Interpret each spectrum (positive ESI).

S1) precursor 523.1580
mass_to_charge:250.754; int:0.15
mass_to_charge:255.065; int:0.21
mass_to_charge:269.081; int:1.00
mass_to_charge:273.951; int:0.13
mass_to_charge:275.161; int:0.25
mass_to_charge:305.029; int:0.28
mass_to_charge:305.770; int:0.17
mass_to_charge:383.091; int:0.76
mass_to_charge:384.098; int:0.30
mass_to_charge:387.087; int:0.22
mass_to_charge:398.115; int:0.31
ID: Composition C23H32KO11+; not identified further. This ion alone may not settle the call. It comes off at 11.7 min.

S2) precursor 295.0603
mass_to_charge:89.865; int:0.01
mass_to_charge:95.085; int:0.04
mass_to_charge:109.101; int:0.02
mass_to_charge:121.101; int:0.01
mass_to_charge:137.096; int:0.03
mass_to_charge:239.071; int:0.03
mass_to_charge:256.944; int:0.01
mass_to_charge:267.065; int:0.14; assignment:C16H11O4+
mass_to_charge:295.060; int:1.00; assignment:C17H11O5+ (precursor)
ID: Tentative composition C17H11O5+. It comes off at 11.8 min.

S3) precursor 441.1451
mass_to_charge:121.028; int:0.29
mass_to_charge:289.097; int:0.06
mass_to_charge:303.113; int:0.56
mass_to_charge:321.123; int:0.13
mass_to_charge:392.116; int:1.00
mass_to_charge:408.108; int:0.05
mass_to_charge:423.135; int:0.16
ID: Formula candidates: C24H26O6P+ 0.26. It comes off at 11.8 min.

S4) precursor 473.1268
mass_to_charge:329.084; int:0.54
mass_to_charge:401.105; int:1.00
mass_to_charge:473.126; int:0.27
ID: Formula candidates: C18H26NaO13+ 0.76; C24H25O8S+ 0.22. The first would be C18H26O13 as [M+Na]+. If C18H26NaO13+: peaks explained: 401.105 C15H22NaO11+, 329.084 C12H18NaO9+. It comes off at 11.9 min.

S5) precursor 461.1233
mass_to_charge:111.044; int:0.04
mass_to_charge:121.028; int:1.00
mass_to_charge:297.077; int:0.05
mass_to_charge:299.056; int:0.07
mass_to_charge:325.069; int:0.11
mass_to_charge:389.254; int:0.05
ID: Formula candidates: C21H26NaO8S+ 0.19. It comes off at 12.1 min.

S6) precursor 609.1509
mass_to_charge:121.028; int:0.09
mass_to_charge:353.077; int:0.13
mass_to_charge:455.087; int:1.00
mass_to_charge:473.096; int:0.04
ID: By mass alone: 121.028 C7H5O2+. Formula candidates: C33H25N2O10+ 0.14. It comes off at 12.6 min.

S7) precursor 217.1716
mass_to_charge:87.036; int:0.14
mass_to_charge:105.046; int:0.07; assignment:C4H10OP+
mass_to_charge:107.061; int:0.08; assignment:C4H12OP+
mass_to_charge:117.022; int:0.06
mass_to_charge:133.921; int:0.06
mass_to_charge:161.109; int:1.00; assignment:C8H18OP+
mass_to_charge:205.125; int:0.06
mass_to_charge:217.171; int:0.30; assignment:C12H26OP+ (precursor)
ID: Tentative composition C12H26OP+. It comes off at 12.9 min.

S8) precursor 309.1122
mass_to_charge:106.030; int:0.05
mass_to_charge:255.260; int:0.05
mass_to_charge:266.093; int:0.17; assignment:C17H14O3+•
mass_to_charge:269.080; int:0.20; assignment:C16H13O4+
mass_to_charge:293.081; int:0.17
mass_to_charge:294.089; int:0.09; assignment:C18H14O4+•
mass_to_charge:309.112; int:1.00; assignment:C19H17O4+ (precursor)
ID: Ion C19H17O4+, likely [M+H]+ of C19H16O4; structure open. It comes off at 13.1 min.
Structure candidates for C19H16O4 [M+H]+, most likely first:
- 2-(2-methoxyphenyl)-6-(4-methoxyphenyl)pyran-4-one, COc1ccc(-c2cc(=O)cc(-c3ccccc3OC)o2)cc1, p=0.13
- 4-(7-hydroxy-4-oxo-2-propan-2-ylchromen-3-yl)benzaldehyde, CC(C)c1oc2cc(O)ccc2c(=O)c1-c1ccc(C=O)cc1, p=0.05
- 3-(7-hydroxy-4-oxo-2-propan-2-ylchromen-3-yl)benzaldehyde, CC(C)c1oc2cc(O)ccc2c(=O)c1-c1cccc(C=O)c1, p=0.03
- something else, p=0.79

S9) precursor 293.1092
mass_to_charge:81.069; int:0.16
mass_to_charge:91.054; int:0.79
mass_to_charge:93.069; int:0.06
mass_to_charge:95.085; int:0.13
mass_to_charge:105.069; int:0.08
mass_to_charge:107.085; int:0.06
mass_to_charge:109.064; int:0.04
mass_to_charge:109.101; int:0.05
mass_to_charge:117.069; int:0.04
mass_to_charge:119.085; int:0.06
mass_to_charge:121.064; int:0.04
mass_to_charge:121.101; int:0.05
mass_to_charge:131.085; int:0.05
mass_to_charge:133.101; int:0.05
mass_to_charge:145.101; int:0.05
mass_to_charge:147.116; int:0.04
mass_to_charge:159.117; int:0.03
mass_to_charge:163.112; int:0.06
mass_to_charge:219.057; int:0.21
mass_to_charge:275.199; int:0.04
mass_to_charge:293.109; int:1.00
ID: Tentative composition C19H18OP+. It comes off at 13.2 min.

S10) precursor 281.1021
mass_to_charge:97.028; int:0.09; assignment:C5H5O2+
mass_to_charge:109.065; int:0.05; assignment:C7H9O+
mass_to_charge:119.049; int:1.00; assignment:C8H7O+
mass_to_charge:175.077; int:0.05
mass_to_charge:177.029; int:0.06
mass_to_charge:242.734; int:0.06
mass_to_charge:265.277; int:0.06
ID: Tentative composition C14H17O6+. It comes off at 13.5 min.

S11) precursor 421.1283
mass_to_charge:101.069; int:0.04
mass_to_charge:161.725; int:0.05
mass_to_charge:173.501; int:0.27
mass_to_charge:173.520; int:0.17
mass_to_charge:269.081; int:1.00; assignment:C16H13O4+
mass_to_charge:316.962; int:0.05
ID: Tentative composition C24H21O7+. It comes off at 13.7 min.

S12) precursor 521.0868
mass_to_charge:373.070; int:0.15; assignment:C22H13O6+
mass_to_charge:401.065; int:1.00; assignment:C23H13O7+
mass_to_charge:503.076; int:0.07
ID: Tentative composition C30H17O9+. It comes off at 14.5 min.

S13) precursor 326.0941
mass_to_charge:174.031; int:0.10; assignment:C6H9NO3P+
mass_to_charge:214.041; int:0.62
mass_to_charge:232.052; int:1.00
mass_to_charge:233.036; int:0.11; assignment:C12H10O3P+
mass_to_charge:250.063; int:0.29; assignment:C12H13NO3P+
mass_to_charge:326.094; int:0.14; assignment:C18H17NO3P+ (precursor)
ID: [M+H]+ of C18H16NO3P; best candidate, uncertain: N-diphenoxyphosphorylaniline, O=P(Nc1ccccc1)(Oc1ccccc1)Oc1ccccc1. It comes off at 14.7 min.
Structure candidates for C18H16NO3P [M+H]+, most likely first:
- N-diphenoxyphosphorylaniline, O=P(Nc1ccccc1)(Oc1ccccc1)Oc1ccccc1, p=0.57
- something else, p=0.43

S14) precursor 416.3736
mass_to_charge:114.091; int:0.04; assignment:C6H12NO+
mass_to_charge:132.101; int:0.56; assignment:C6H14NO2+
mass_to_charge:146.832; int:0.04
mass_to_charge:311.294; int:1.00; assignment:C20H39O2+
ID: [M+H]+ of C24H49NO4; a weak lead is CCCCCCCCCCCCCCCCCC(=O)OCCN(CCO)CCO or something close to it. Class: Fatty Acyls. It comes off at 15.0 min.
Structure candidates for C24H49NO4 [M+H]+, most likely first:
- CCCCCCCCCCCCCCCCCC(=O)OCCN(CCO)CCO, p=0.63
- something else, p=0.37

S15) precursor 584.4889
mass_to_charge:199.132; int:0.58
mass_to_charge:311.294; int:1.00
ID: Formula candidates: C34H66NO6+ 0.88. If C34H66NO6+: main product ions: 311.294 C20H39O2+, 199.132 C11H19O3+. It comes off at 15.5 min.

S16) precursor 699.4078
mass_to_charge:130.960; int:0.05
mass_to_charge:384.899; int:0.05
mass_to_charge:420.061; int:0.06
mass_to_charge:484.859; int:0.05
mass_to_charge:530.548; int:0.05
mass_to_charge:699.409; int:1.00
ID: Composition C35H64KO11+; not identified further. This ion alone may not settle the call. It comes off at 16.9 min.

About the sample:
Sample origin: Sorghum bicolor
Instrument: Orbitrap Fusion
Preparation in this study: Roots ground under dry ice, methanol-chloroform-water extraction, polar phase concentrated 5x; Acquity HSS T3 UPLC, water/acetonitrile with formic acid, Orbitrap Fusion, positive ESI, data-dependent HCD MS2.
Run details: method: HSS T3 reversed-phase LC, positive ESI, Orbitrap Fusion; material: root; strain: accession PI56
Title: Sorghum Root Metabolomics
Tags: Sorghum, root, plant
